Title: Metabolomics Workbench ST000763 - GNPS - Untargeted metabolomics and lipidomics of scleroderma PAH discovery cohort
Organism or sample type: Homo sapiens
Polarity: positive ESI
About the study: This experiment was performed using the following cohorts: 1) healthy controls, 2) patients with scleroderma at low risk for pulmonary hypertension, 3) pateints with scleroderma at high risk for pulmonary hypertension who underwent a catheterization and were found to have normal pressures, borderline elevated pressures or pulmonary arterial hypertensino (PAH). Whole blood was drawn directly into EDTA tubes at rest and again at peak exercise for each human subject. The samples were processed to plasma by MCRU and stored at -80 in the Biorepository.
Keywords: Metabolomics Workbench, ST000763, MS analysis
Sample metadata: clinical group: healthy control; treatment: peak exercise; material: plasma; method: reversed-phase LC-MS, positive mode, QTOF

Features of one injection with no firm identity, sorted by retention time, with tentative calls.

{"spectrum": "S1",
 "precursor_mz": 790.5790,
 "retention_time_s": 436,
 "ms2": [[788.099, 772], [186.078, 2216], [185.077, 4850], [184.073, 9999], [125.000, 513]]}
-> Ion formula probably C42H82N2O9P+. What was isolated is the M+1 isotope of that ion. (p = 0.78)

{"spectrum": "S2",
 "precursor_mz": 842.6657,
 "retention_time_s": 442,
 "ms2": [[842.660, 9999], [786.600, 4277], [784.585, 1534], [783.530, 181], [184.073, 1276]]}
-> Fragment formulas: 786.600 C44H85NO8P+, 784.585 C44H83NO8P+. Likely formula C48H92NO8P ([M+H]+, ion C48H93NO8P+). (p = 0.83)

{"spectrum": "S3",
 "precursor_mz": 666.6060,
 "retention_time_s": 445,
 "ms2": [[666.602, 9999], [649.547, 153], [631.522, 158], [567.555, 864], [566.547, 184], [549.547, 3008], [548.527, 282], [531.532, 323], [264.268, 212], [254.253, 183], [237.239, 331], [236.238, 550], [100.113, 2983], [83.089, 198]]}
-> Ion formula probably C41H80NO5+. This scan alone may not settle the call. (p = 0.63)

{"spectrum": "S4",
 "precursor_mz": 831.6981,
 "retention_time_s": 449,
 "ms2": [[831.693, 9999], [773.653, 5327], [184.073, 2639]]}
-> Likely the lipid SM 42:1;O3 (C47H95N2O7P, [M+H]+). This scan alone may not settle the call. (p = 0.76)

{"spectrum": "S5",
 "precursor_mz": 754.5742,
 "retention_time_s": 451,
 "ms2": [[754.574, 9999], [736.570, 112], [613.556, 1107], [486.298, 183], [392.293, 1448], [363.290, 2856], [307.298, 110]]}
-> A weak lead: PE O-38:4, C43H80NO7P, [M+H]+. (p = 0.60)

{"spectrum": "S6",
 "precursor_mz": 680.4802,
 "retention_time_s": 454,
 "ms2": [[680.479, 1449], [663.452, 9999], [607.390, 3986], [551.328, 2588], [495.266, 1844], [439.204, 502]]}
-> Assigned ions: 663.452 C42H64O4P+, 607.390 C38H56O4P+, 551.328 C34H48O4P+. Likely Tris(2,4-di-tert-butylphenyl)phosphate, CC(C)(C)c1ccc(OP(=O)(Oc2ccc(C(C)(C)C)cc2C(C)(C)C)Oc2ccc(C(C)(C)C)cc2C(C)(C)C)c(C(C)(C)C)c1 (C42H63O4P, [M+NH4]+). Class: Organic phosphoric acids and derivatives. (p = 0.73).
Possible structures for C42H63O4P [M+NH4]+ (probability): Tris(2,4-di-tert-butylphenyl)phosphate, CC(C)(C)c1ccc(OP(=O)(Oc2ccc(C(C)(C)C)cc2C(C)(C)C)Oc2ccc(C(C)(C)C)cc2C(C)(C)C)c(C(C)(C)C)c1: 73%; tris(3,5-ditert-butylphenyl) phosphate, CC(C)(C)c1cc(OP(=O)(Oc2cc(C(C)(C)C)cc(C(C)(C)C)c2)Oc2cc(C(C)(C)C)cc(C(C)(C)C)c2)cc(C(C)(C)C)c1: 4%; something else: 23%

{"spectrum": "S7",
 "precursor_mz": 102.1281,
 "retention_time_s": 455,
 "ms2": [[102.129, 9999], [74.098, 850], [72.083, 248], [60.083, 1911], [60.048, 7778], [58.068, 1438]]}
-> Ion formula probably C6H16N+. Much of the strong signal is not assigned to this ion.

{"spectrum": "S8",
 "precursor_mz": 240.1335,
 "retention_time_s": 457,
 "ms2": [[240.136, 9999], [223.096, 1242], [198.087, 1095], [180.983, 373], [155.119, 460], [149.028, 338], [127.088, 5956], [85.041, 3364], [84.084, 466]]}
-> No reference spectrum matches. Formula: undetermined. Precursor loses C3H6 to 198.087. Low-mass fragments fit 155.119 C8H15N2O+.

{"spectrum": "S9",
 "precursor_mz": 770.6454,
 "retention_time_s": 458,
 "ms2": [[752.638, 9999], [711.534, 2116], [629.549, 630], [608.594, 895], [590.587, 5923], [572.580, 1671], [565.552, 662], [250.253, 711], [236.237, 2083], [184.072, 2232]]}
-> Fragments: 752.638 C45H86NO7+, 590.587 C39H76NO2+. Likely the lipid HexCer 39:1;O2 (C45H87NO8, [M+H]+). (p = 0.89)

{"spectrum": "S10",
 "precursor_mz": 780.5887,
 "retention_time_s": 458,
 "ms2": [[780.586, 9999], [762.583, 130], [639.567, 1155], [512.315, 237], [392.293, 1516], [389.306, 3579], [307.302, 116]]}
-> Fragments: 512.315 C27H47NO6P+, 389.306 C25H41O3+. A weak lead: PE O-40:5, C45H82NO7P, [M+H]+. (p = 0.52)

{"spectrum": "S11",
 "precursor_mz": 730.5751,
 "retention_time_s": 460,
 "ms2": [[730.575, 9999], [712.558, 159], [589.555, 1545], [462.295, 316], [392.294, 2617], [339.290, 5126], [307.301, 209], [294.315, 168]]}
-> Main product ions: 589.555 C39H73O3+, 339.290 C21H39O3+, 307.301 C21H39O+. A weak lead: PE O-36:2, C41H80NO7P, [M+H]+. (p = 0.55)

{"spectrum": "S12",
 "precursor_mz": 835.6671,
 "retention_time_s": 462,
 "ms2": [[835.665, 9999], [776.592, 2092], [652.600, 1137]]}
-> [M+Na]+ of SM 42:2;O2, C47H93N2O6P. (p = 0.95)

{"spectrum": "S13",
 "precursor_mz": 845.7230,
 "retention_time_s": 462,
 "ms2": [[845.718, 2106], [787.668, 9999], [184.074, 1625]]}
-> Ion formula probably C48H97N2O9+. Another ion of the same compound would help confirm this. (p = 0.55)

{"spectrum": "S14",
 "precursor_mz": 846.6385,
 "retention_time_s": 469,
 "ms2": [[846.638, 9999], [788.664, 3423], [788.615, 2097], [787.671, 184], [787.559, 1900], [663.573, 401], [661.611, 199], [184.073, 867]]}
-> Ion formula probably C48H90NNaO7P+. This scan alone may not settle the call.

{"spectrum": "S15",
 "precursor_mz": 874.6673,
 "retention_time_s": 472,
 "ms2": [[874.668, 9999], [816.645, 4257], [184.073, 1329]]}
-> Ion formula probably C52H93NO7P+.

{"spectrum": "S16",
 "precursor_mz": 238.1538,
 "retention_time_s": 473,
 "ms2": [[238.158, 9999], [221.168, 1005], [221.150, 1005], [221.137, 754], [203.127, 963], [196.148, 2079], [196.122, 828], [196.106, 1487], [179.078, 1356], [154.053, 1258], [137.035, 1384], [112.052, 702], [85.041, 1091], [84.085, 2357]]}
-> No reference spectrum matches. Formula: undetermined. Low-mass fragments fit 85.041 C3H5N2O+.

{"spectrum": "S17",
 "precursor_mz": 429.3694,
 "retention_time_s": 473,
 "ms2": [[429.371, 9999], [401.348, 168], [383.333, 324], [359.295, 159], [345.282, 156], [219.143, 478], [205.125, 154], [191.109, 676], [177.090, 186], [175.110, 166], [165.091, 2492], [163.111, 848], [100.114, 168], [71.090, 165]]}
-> Composition C29H49O2+; not identified further. This scan alone may not settle the call. (p = 0.95)

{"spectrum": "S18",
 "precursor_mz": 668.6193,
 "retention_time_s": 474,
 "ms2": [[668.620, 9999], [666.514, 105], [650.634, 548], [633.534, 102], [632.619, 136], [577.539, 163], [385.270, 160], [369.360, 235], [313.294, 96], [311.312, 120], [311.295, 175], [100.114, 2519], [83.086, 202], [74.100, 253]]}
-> Assigned ions: 311.295 C20H39O2+, 83.086 C6H11+. Ion formula probably C41H82NO5+.

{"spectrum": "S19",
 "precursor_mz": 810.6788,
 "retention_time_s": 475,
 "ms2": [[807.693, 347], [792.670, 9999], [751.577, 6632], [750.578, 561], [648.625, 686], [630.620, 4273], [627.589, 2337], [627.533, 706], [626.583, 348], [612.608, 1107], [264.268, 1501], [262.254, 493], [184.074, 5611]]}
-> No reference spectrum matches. Formula: undetermined. Precursor loses H2O to 792.670, C6H12O6 to 630.620.

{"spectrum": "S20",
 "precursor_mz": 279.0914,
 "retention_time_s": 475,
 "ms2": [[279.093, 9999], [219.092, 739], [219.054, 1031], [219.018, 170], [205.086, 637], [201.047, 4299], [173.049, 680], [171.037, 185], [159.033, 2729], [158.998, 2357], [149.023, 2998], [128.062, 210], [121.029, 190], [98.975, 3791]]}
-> Likely metal adduct ion. (p = 0.56)

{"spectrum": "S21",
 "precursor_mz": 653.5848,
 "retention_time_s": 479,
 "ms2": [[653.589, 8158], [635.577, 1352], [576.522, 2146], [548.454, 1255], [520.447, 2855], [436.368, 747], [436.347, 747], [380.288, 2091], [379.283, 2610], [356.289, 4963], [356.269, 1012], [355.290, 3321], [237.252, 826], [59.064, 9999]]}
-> Ion formula probably C39H77N2O5+. This scan alone may not settle the call.

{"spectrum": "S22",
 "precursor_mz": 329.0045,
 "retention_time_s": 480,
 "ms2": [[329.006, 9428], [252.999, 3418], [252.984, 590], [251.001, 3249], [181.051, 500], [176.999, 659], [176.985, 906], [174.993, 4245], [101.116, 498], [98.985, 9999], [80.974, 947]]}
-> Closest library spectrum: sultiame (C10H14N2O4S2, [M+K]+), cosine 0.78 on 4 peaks; too weak to name it. Formula: undetermined.

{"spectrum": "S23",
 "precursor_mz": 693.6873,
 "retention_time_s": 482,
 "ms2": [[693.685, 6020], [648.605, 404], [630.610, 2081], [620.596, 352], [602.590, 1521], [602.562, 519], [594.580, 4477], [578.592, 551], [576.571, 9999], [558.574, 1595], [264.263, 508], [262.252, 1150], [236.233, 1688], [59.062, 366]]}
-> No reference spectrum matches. Formula candidates: C44H89N2O3+ (48% of fragment height). The first would be C44H88N2O3 as [M+H]+. If C44H89N2O3+: peaks explained: 594.580 C38H76NO3+, 576.571 C38H74NO2+, 262.252 C18H32N+.

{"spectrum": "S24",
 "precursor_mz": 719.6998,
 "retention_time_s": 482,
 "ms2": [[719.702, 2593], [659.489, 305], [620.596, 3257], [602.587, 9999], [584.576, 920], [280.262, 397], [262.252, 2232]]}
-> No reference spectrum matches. Formula candidates: C46H91N2O3+ (75% of fragment height).

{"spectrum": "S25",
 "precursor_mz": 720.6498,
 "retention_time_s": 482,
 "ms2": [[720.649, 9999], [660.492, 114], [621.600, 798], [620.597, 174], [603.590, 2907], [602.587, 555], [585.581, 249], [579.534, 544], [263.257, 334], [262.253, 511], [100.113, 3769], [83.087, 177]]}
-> Peaks explained: 603.590 C44H75+, 100.113 C6H14N+. Likely formula C45H85NO5 ([M+H]+, ion C45H86NO5+). (p = 0.70).
Possible structures for C45H85NO5 [M+H]+ (probability): CCCCCCCCC=CCCCCCCCC(=O)OCC(COCCN(CC)CC)OC(=O)CCCCCCCC=CCCCCCCCC: 25%; something else: 75%

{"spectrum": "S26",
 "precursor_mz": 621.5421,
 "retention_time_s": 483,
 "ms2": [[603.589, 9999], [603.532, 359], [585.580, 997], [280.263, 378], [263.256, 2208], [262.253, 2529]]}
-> Ion formula probably C39H73O5+. Much of the strong signal is not assigned to this ion.

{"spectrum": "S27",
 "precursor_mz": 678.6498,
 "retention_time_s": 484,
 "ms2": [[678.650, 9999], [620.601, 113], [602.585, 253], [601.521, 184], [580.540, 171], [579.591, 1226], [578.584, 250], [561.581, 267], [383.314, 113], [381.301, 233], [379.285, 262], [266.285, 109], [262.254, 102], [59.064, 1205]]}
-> Likely inorganic or metal-containing ion. (p = 0.80)

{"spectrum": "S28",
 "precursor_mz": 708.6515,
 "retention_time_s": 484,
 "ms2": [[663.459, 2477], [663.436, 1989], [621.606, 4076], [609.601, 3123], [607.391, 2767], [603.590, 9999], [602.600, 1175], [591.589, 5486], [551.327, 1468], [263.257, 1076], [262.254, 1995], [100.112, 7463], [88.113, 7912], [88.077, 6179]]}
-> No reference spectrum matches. Formula: undetermined. Low-mass fragments fit 100.112 C6H14N+, 88.113 C5H14N+.

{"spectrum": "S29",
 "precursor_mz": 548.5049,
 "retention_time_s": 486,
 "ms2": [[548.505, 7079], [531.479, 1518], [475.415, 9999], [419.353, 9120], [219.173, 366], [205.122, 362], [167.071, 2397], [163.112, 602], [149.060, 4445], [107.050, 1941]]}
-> Fragments: 531.479 C35H63O3+, 475.415 C31H55O3+, 419.353 C27H47O3+, 167.071 C9H11O3+, 149.060 C9H9O2+, 107.050 C7H7O+. Likely Irganox 1076, CCCCCCCCCCCCCCCCCCOC(=O)CCc1cc(C(C)(C)C)c(O)c(C(C)(C)C)c1 or a close isomer (C35H62O3, [M+NH4]+). Class: Fatty Acyls. (p = 0.87).
Possible structures for C35H62O3 [M+NH4]+ (probability): Irganox 1076, CCCCCCCCCCCCCCCCCCOC(=O)CCc1cc(C(C)(C)C)c(O)c(C(C)(C)C)c1: 39%; octadecyl 3-(2,3-ditert-butyl-4-hydroxyphenyl)propanoate, CCCCCCCCCCCCCCCCCCOC(=O)CCc1ccc(O)c(C(C)(C)C)c1C(C)(C)C: 3%; something else: 58%
